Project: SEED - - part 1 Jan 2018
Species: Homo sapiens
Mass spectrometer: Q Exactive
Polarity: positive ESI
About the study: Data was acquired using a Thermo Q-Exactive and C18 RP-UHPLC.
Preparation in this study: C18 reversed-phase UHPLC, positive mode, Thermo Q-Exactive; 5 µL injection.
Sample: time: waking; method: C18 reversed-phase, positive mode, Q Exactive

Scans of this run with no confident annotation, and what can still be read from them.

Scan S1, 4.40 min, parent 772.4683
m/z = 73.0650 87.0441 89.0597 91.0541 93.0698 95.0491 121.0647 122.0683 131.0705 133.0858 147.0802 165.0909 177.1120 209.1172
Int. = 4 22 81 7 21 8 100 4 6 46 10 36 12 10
annotation = [C4H9O+] [C4H7O2+] [C4H9O2+] [C7H7+] [C7H9+] [C6H7O+] [C8H9O+] - [C6H11O3+] [C6H13O3+] [C10H11O+] [C10H13O2+] [C8H17O4+] [C12H17O3+]
ID: [M+NH4]+ of C36H66O16, probably OCCOCCOCCOCCOCCOCCOCCOCCOCCOCCOCCOCCOCCOCCOCCOc1ccccc1.
Structure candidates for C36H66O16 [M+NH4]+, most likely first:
  OCCOCCOCCOCCOCCOCCOCCOCCOCCOCCOCCOCCOCCOCCOCCOc1ccccc1, p=0.72
  not listed, p=0.28

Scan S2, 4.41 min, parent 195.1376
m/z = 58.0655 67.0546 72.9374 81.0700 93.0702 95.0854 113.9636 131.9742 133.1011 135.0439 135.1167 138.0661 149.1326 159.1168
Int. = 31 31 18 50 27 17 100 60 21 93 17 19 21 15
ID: Ion formula C12H19O2+; adduct and structure open.

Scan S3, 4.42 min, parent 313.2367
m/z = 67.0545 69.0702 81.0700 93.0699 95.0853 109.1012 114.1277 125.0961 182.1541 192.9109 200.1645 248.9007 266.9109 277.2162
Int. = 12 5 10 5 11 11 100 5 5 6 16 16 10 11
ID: Ion formula C18H33O4+; adduct and structure open. This scan alone may not settle the call. Much of the strong signal is not assigned to this ion.

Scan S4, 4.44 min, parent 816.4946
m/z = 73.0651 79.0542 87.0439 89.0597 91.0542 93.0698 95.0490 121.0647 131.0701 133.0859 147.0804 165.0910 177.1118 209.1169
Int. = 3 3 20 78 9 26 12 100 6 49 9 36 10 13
annotation = - - [C4H7O2+] [C4H9O2+] [C7H7+] [C7H9+] [C6H7O+] [C8H9O+] [C6H11O3+] [C6H13O3+] [C10H11O+] [C10H13O2+] [C8H17O4+] [C12H17O3+]
ID: C38H74NO17+; most likely C38H70O17 as [M+NH4]+. No structure assigned.
Structure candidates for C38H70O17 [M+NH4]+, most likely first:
  OCCOCCOCCOCCOCCOCCOCCOCCOCCOCCOCCOCCOCCOCCOCCOCCOc1ccccc1 (in silico), p=0.21
  not listed, p=0.79

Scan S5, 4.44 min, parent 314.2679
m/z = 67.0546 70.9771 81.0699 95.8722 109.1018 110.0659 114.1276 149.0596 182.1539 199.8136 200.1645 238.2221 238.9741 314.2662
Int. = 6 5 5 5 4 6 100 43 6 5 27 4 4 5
annotation = [C5H7+] - [C6H9+] - [C8H13+] - [C7H16N+] - [C11H20NO+] - [C11H22NO2+] - - [C18H36NO3+ precursor]
ID: Tentative composition C18H36NO3+. This scan alone may not settle the call.

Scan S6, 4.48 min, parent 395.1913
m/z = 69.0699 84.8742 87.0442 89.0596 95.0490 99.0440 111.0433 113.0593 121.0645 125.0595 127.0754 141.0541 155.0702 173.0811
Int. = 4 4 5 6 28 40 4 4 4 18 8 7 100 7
annotation = - - [C4H7O2+] [C4H9O2+] [C6H7O+] [C5H7O2+] [C6H7O2+] - [C8H9O+] [C7H9O2+] [C7H11O2+] [C7H9O3+] [C8H11O3+] [C8H13O4+]
ID: C17H31O10+; most likely C17H30O10 as [M+H]+. No structure assigned.
Structure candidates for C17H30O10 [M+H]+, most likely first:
  COCC1OC(OC2C3COC(O3)C(OC)C2OC)C(OC)C(OC)C1O (in silico), p=0.10
  COCC1OC(OC2C3COC(O3)C(O)C2OC)C(OC)C(OC)C1OC (in silico), p=0.03
  COCC1OC(OC2C=C(OC)C(O)OC2CO)C(OC)C(OC)C1OC, p=0.03
  COCC1OC(OC2C3COC(O3)C(OC)C2OC)C(O)C(OC)C1OC (in silico), p=0.03
  not listed, p=0.81

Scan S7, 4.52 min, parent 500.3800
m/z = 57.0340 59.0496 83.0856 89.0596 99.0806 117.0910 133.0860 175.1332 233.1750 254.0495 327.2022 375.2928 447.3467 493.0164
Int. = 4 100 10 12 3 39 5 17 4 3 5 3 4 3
annotation = [C3H5O+] [C3H7O+] [C6H11+] [C4H9O2+] - [C6H13O2+] [C6H13O3+] [C9H19O3+] [C12H25O4+] - [C14H31O8+] - - -
ID: [M+NH4]+ of C24H50O9, probably PPG (8), CC(O)COC(C)COC(C)COC(C)COC(C)COC(C)COC(C)COC(C)CO.
Structure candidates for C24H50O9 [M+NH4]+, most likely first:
  PPG (8), CC(O)COC(C)COC(C)COC(C)COC(C)COC(C)COC(C)COC(C)CO, p=0.71
  CC(O)COC(C)COC(C)COC(C)COCC(C)OCC(C)OCC(C)OCC(C)O, p=0.06
  not listed, p=0.23

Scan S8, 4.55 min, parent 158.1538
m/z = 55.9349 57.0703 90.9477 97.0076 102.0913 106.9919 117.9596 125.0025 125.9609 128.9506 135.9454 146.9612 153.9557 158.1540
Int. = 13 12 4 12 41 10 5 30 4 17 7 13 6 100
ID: C9H20NO+; most likely C9H19NO as [M+H]+. No structure assigned.

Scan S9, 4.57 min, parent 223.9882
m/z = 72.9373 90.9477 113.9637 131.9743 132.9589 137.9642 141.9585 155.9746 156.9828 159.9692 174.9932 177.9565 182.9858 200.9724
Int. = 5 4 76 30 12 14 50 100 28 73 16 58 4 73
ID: Reads as inorganic or metal-containing ion.

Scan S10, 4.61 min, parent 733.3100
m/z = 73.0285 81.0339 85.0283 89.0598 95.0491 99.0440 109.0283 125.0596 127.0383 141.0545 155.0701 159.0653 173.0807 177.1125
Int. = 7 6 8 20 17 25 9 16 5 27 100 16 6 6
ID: Low-mass fragments fit 141.0545 C7H9O3+, 125.0596 C7H9O2+, 109.0283 C6H5O2+, 99.0440 C5H7O2+, 95.0491 C6H7O+, 89.0598 C4H9O2+, 85.0283 C4H5O2+, 81.0339 C5H5O+, 73.0285 C3H5O2+. Commonly read as 89.0598 (polyethylene glycol unit), though other structures fit. Formula candidates: C34H53O15S+ (score 0.18, explains 94%). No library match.

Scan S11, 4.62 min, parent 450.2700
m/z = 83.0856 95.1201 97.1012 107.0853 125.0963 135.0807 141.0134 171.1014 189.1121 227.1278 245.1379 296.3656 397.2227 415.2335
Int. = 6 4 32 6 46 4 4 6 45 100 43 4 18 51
annotation = [C6H11+] - [C7H13+] [C8H11+] [C8H13O+] [C9H11O+] - [C9H15O3+] [C9H17O4+] [C12H19O4+] [C12H21O5+] - [C21H33O7+ (2 H2O + NH3 lost)] [C21H35O8+ (H2O + NH3 lost)]
ID: Tentative composition C21H40NO9+.

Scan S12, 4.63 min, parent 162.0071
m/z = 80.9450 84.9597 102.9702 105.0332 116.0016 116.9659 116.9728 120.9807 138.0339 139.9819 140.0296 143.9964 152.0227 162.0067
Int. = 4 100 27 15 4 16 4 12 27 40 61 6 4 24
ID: Reads as inorganic or metal-containing ion.

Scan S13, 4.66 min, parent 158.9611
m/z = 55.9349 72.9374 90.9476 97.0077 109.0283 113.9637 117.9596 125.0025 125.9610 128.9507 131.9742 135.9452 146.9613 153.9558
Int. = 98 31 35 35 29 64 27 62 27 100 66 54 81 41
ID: Reads as inorganic or metal-containing ion.

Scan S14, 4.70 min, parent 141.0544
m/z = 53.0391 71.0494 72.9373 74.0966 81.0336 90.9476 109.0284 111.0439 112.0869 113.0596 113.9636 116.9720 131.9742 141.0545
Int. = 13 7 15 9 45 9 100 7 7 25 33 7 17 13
annotation = [C4H5+ (C3H4O3 lost)] [C4H7O+ (C3H2O2 lost)] - - [C5H5O+ (C2H4O2 lost)] - [C6H5O2+ (CH4O lost)] [C6H7O2+ (CH2O lost)] - [C6H9O2+ (CO lost)] - - - [C7H9O3+ precursor]
ID: C7H9O3+; most likely C7H8O3 as [M+H]+. No structure assigned.

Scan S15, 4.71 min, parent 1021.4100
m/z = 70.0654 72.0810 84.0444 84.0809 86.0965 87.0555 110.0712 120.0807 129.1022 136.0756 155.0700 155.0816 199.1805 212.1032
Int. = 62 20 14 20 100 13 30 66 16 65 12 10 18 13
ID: Low-mass fragments fit 155.0816 C7H11N2O2+, 136.0756 C8H10NO+, 129.1022 C6H13N2O+, 120.0807 C8H10N+, 110.0712 C5H8N3+, 87.0555 C3H7N2O+, 86.0965 C5H12N+, 84.0809 C5H10N+, 84.0444 C4H6NO+, 72.0810 C4H10N+, 70.0654 C4H8N+. Commonly read as 136.0756 (tyrosine immonium), 120.0807 (phenylalanine immonium), 110.0712 (histidine immonium), though other structures fit. No formula scored well. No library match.

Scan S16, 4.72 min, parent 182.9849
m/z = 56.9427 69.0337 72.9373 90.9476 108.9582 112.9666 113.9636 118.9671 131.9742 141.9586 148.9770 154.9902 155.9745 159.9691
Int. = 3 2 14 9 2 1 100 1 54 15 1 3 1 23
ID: Reads as inorganic or metal-containing ion.

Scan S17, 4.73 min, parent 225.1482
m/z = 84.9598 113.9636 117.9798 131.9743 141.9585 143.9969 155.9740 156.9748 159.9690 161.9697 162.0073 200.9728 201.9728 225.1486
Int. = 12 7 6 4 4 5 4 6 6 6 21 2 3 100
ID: Tentative composition C13H21O3+. The call may need more than this one scan.

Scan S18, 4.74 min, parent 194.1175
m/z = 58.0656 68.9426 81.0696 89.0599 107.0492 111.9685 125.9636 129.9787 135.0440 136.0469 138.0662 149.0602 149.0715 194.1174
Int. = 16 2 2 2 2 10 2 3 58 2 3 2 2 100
annotation = [C3H8N+] - - - - - - - [C8H7O2+ (C3H9N lost)] - - - - [C11H16NO2+ precursor]
ID: Tentatively (4-carboxyphenyl)methyl-trimethylazanium, C[N+](C)(C)Cc1ccc(C(=O)O)cc1 (C11H16NO2, [M]+).
Structure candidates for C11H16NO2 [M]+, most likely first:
  (4-carboxyphenyl)methyl-trimethylazanium, C[N+](C)(C)Cc1ccc(C(=O)O)cc1, p=0.56
  (3-carboxyphenyl)methyl-trimethylazanium, C[N+](C)(C)Cc1cccc(C(=O)O)c1, p=0.06
  not listed, p=0.38

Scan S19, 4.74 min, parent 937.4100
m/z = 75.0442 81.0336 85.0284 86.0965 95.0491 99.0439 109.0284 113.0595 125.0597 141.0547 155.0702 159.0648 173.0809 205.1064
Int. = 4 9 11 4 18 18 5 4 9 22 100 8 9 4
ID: Low-mass fragments fit 155.0702 C8H11O3+, 141.0547 C7H9O3+, 125.0597 C7H9O2+, 109.0284 C6H5O2+, 95.0491 C6H7O+, 85.0284 C4H5O2+, 81.0336 C5H5O+. No formula scored well. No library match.

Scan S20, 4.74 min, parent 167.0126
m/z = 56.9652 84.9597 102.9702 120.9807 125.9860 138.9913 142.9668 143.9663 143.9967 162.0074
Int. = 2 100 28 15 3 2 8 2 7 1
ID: Reads as inorganic or metal-containing ion.

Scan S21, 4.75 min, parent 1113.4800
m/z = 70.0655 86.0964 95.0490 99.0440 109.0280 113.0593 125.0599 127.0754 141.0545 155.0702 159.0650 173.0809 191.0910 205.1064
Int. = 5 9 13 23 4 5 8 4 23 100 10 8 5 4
annotation = - - [C6H7O+] [C5H7O2+] [C6H5O2+] [C6H9O2+] [C7H9O2+] [C7H11O2+] [C7H9O3+] [C8H11O3+] [C7H11O4+] [C8H13O4+] [C8H15O5+] [C9H17O5+]
ID: Tentative composition C46H81O30+. Another ion of the same compound would help confirm this.

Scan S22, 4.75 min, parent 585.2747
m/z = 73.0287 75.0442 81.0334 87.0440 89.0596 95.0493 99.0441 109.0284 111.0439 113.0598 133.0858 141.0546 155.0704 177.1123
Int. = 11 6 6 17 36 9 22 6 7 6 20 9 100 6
annotation = [C3H5O2+] [C3H7O2+] [C5H5O+] [C4H7O2+] [C4H9O2+] [C6H7O+] [C5H7O2+] [C6H5O2+] [C6H7O2+] [C6H9O2+] [C6H13O3+] [C7H9O3+] [C8H11O3+] [C8H17O4+]
ID: C25H45O15+; most likely C25H44O15 as [M+H]+. No structure assigned. This scan alone may not settle the call.

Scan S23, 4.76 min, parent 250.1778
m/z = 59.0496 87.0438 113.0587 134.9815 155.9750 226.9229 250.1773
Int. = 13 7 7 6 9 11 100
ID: Ion formula C13H25NNaO2+; adduct and structure open. Another ion of the same compound would help confirm this.

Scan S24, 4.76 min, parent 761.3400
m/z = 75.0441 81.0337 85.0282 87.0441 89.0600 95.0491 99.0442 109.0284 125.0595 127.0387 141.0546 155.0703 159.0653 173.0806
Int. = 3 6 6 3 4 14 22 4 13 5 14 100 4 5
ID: Low-mass fragments fit 155.0703 C8H11O3+, 141.0546 C7H9O3+, 99.0442 C5H7O2+, 95.0491 C6H7O+, 85.0282 C4H5O2+, 81.0337 C5H5O+. No formula scored well. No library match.

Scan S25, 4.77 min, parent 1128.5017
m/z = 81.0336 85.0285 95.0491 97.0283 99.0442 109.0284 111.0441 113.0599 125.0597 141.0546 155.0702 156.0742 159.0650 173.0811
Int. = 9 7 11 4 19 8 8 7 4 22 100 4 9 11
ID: Low-mass fragments fit 155.0702 C8H11O3+, 141.0546 C7H9O3+, 113.0599 C6H9O2+, 111.0441 C6H7O2+, 109.0284 C6H5O2+, 99.0442 C5H7O2+, 95.0491 C6H7O+, 85.0285 C4H5O2+, 81.0336 C5H5O+. No formula scored well. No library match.

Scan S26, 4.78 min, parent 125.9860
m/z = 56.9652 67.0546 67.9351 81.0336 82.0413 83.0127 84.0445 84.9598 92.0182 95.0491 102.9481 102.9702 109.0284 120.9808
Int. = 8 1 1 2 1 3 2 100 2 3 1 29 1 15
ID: Likely calcium adduct ion: CaC3H4NO2+.

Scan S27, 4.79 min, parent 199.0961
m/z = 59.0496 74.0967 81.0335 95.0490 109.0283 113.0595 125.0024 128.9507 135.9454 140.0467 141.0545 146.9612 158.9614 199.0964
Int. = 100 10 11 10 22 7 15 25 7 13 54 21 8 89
annotation = [C3H7O+] - [C5H5O+] [C6H7O+] [C6H5O2+ (C4H10O2 lost)] [C6H9O2+ (C4H6O2 lost)] - - - [C7H8O3+•] [C7H9O3+ (C3H6O lost)] - - [C10H15O4+ precursor]
ID: C10H15O4+; most likely C10H14O4 as [M+H]+. No structure assigned. This scan alone may not settle the call.

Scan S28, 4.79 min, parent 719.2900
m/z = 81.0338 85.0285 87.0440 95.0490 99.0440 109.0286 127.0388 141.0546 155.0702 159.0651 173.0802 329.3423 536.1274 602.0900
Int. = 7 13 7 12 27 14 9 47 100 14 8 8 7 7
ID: Formula candidates: C36H47O15+ (score 0.63, explains 82%). If right, neutral C36H46O15, [M+H]+. Assuming C36H47O15+: main product ions: 173.0802 C8H13O4+, 159.0651 C7H11O4+, 155.0702 C8H11O3+, 141.0546 C7H9O3+, 127.0388 C6H7O3+, 109.0286 C6H5O2+, 99.0440 C5H7O2+, 95.0490 C6H7O+, 87.0440 C4H7O2+, 85.0285 C4H5O2+, 81.0338 C5H5O+. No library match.

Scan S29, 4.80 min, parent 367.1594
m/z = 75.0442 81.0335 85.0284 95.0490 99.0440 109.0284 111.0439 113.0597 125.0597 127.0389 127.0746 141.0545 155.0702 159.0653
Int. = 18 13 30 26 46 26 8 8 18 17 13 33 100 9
annotation = [C3H7O2+] [C5H5O+] [C4H5O2+] [C6H7O+] [C5H7O2+] [C6H5O2+] [C6H7O2+] [C6H9O2+] [C7H9O2+] [C6H7O3+] [C7H11O2+] [C7H9O3+] [C8H11O3+] [C7H11O4+]
ID: Tentative composition C15H27O10+.
